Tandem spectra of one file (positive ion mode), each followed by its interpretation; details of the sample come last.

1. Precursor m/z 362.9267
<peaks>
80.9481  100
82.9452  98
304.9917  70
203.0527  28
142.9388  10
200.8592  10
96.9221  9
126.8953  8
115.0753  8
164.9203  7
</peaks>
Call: Likely inorganic or metal-containing ion. It comes off at 38 s.

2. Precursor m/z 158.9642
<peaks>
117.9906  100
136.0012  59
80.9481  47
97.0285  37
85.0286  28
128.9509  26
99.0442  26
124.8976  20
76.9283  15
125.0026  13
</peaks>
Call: Likely inorganic or metal-containing ion. This scan alone may not settle the call. It comes off at 38 s.

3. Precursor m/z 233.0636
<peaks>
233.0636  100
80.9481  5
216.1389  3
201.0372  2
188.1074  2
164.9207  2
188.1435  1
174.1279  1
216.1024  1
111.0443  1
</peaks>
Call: Ion formula probably C7H14NaO7+. This spectrum alone may not be enough to confirm it. It comes off at 39 s.

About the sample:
Source given for the study: environmental samples
Mass spectrometer: Q Exactive
Study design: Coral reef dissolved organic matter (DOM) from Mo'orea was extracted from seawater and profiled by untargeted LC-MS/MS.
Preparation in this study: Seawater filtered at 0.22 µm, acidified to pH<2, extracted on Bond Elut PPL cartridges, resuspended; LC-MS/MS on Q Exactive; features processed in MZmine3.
Setting: coral reef, Mo'orea
Material: seawater DOM (PPL extract)
Method: Q Exactive LC-MS/MS, PPL extract
Dataset: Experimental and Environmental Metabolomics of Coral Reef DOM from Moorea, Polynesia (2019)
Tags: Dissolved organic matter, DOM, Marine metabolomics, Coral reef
